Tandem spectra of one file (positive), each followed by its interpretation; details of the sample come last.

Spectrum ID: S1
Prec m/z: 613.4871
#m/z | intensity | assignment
201.0772 | 49 | C9H13O5+
241.1896 | 46 | 
259.2089 | 58 | 
261.2194 | 88 | C18H29O+
333.2396 | 85 | C21H33O3+
335.2581 | 197 | C21H35O3+
337.2733 | 50 | C21H37O3+
415.2561 | 50 | 
595.4711 | 80 | C39H63O4+ (loss of H2O)
613.4826 | 1000 | C39H65O5+ precursor
Call: Ion C39H65O5+, likely [M+H]+ of C39H64O5; structure open. Observed at 24.8 min.

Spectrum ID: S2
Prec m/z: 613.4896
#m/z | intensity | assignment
89.0598 | 80 | 
109.1007 | 65 | C8H13+
124.0864 | 89 | 
133.0854 | 66 | 
261.2184 | 125 | C18H29O+
335.2578 | 205 | C21H35O3+
337.2701 | 74 | C21H37O3+
415.2513 | 101 | 
595.4650 | 109 | C39H63O4+ (loss of H2O)
613.4846 | 1000 | C39H65O5+ precursor
Call: Tentative composition C39H65O5+. Observed at 24.7 min.

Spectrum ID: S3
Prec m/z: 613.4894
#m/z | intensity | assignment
121.0993 | 90 | C9H13+
124.0868 | 103 | 
201.0746 | 89 | C9H13O5+
259.2133 | 84 | 
261.2191 | 103 | C18H29O+
335.2567 | 198 | C21H35O3+
337.2712 | 99 | C21H37O3+
521.4296 | 76 | C36H57O2+ (loss of C3H8O3)
595.4783 | 96 | 
613.4818 | 1000 | C39H65O5+ precursor
Call: Tentative composition C39H65O5+. Observed at 24.7 min.

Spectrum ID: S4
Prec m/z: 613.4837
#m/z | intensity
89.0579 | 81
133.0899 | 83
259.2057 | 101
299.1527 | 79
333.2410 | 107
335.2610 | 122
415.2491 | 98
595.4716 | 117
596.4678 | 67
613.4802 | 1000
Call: Tentative composition C39H65O5+. This scan alone may not settle the call. Observed at 24.7 min.

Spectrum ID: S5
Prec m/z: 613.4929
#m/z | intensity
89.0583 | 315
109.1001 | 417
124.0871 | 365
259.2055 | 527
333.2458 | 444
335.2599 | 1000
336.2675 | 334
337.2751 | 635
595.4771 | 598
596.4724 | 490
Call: Losses from the precursor: H2O to 595.4771. Low-mass fragments fit 89.0583 C4H9O2+. Often a marker: 89.0583 (polyethylene glycol unit); isomers are possible. Observed at 24.7 min.

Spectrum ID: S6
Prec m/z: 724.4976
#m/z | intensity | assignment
169.0263 | 34 | 
261.2215 | 65 | C18H29O+
335.2563 | 47 | C21H35O3+
595.4733 | 1000 | 
595.9464 | 20 | 
596.4749 | 402 | 
596.8095 | 22 | 
597.4738 | 112 | 
Call: The ion is C40H71NO8P+. Observed at 27.2 min.
Candidates for C40H67O8P [M+NH4]+, with the chance of each: CCC=CCC=CCC=CCCCCCCCC(=O)OCC(COP(=O)(O)OC)OC(=O)CCCCCCCC=CCC=CCC=CCC 0.30; not listed 0.70

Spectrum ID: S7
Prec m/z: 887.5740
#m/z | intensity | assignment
575.2632 | 44 | C35H35N4O4+
591.2552 | 113 | C35H35N4O5+
592.2728 | 54 | C37H38NO6+
607.2805 | 40 | C37H39N2O6+
608.2602 | 61 | 
609.2702 | 76 | C35H37N4O6+
869.5591 | 46 | C55H73N4O5+ (loss of H2O)
870.5486 | 61 | 
885.5512 | 99 | 
887.5676 | 1000 | C55H75N4O6+ precursor
Call: Tentative composition C55H75N4O6+. Class: Tetrapyrroles and derivatives. Observed at 27.2 min.
Candidates for C55H74N4O6 [M+H]+, with the chance of each: Bacteriochlorophyll B, CC=C1c2cc3[nH]c4c(c3C)C(=O)C(C(=O)OC)c4c3nc(cc4[nH]c(cc(n2)C1C)c(C(C)=O)c4C)C(C)C3CCC(=O)OCC=C(C)CCCC(C)CCCC(C)CCCC(C)C 0.10; C=Cc1c(C)c2cc3nc(c4c5[nH]c(cc6nc(cc1[nH]2)C(=CO)C6CC)c(C)c5C(=O)C4C(=O)OC)C(CCC(=O)OCC=C(C)CCCC(C)CCCC(C)CCCC(C)C)C3C 0.07; C=Cc1c(=CO)c2cc3nc(c4c5nc(cc6[nH]c(cc1[nH]2)c(C)c6CC)=C(C)C5=C(O)C4C(=O)OC)C(CCC(=O)OCC=C(C)CCCC(C)CCCC(C)CCCC(C)C)C3C 0.05; CCC1=C(C)c2cc3[nH]c(cc4nc(c5c6[nH]c(cc1n2)c(C)c6C(=O)C5C(=O)OC)C(CCC(=O)OCC=C(C)CCCC(C)CCCC(C)CCCC(C)C)C4C)c(C)c3C(C)=O 0.05; C=Cc1c(C)c2cc3nc(c4c5[nH]c(cc6nc(cc1[nH]2)C(C)(CC)C6=O)c(C)c5C(=O)C4C(=O)OC)C(CCC(=O)OCC=C(C)CCCC(C)CCCC(C)CCCC(C)C)C3C 0.05; not listed 0.68

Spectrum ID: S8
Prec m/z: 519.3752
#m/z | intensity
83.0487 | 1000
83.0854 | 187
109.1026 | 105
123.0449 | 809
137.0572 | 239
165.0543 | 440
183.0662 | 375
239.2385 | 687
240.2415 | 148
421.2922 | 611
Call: Low-mass fragments fit 83.0854 C6H11+. Observed at 24.6 min.

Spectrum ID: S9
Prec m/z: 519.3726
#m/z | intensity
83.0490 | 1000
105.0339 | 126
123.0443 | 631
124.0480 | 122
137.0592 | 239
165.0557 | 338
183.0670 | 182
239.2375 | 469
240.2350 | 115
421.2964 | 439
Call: Not annotated. Observed at 24.6 min.

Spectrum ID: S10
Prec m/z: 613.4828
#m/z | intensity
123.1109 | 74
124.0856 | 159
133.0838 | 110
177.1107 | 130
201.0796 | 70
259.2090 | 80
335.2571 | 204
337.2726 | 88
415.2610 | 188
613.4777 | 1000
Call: Tentative composition C39H65O5+. This scan alone may not settle the call. Observed at 24.7 min.

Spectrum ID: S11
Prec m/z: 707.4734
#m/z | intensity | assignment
121.1013 | 21 | 
169.0275 | 57 | 
243.2091 | 34 | 
261.2234 | 93 | 
317.2475 | 52 | C21H33O2+
335.2582 | 99 | C21H35O3+
595.4715 | 1000 | C39H63O4+ (loss of CH5O4P)
595.7082 | 24 | 
596.4754 | 466 | 
597.4778 | 119 | 
Call: Tentative composition C40H68O8P+. This ion alone may not settle the call. Observed at 27.2 min.

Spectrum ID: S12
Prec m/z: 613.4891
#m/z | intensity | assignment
109.1012 | 76 | C8H13+
124.0885 | 61 | 
259.2011 | 116 | 
261.2278 | 87 | 
333.2465 | 68 | 
335.2549 | 195 | C21H35O3+
337.2747 | 97 | C21H37O3+
595.4659 | 66 | C39H63O4+ (loss of H2O)
596.4726 | 71 | 
613.4807 | 1000 | C39H65O5+ precursor
Call: Ion C39H65O5+, likely [M+H]+ of C39H64O5; structure open. Observed at 24.7 min.

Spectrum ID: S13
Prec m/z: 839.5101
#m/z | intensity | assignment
259.2047 | 174 | C18H27O+
261.2164 | 182 | 
333.2382 | 206 | 
335.2671 | 197 | C18H40O3P+
337.2830 | 197 | C18H42O3P+
561.2668 | 236 | 
595.4749 | 262 | 
613.4841 | 1000 | 
614.4855 | 861 | 
615.4927 | 374 | 
Call: A weak lead: PI 36:5, C45H77O13P, [M+H-H2O]+. Observed at 27.2 min.

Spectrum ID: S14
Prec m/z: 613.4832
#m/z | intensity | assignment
133.0849 | 71 | 
259.2053 | 84 | C18H27O+
333.2385 | 66 | C21H33O3+
335.2568 | 202 | C21H35O3+
336.2585 | 82 | 
337.2724 | 74 | C21H37O3+
415.2508 | 86 | C25H35O5+ (loss of C14H30)
595.4701 | 89 | C39H63O4+ (loss of H2O)
596.4694 | 66 | 
613.4799 | 1000 | C39H65O5+ precursor
Call: Ion C39H65O5+, likely [M+H]+ of C39H64O5; structure open. Observed at 24.8 min.

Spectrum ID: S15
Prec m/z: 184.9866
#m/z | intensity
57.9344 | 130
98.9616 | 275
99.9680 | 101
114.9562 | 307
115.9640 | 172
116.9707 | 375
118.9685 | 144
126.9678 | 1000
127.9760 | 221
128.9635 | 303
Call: Likely inorganic or metal-containing ion. Observed at 27.3 min.

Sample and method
Organisms in the study include: Myoporeae, Eremophila, Bontia daphnoides, Myoporum
Acquired on: micrOTOF-Q II
Run details: material: leaf extract
Dataset: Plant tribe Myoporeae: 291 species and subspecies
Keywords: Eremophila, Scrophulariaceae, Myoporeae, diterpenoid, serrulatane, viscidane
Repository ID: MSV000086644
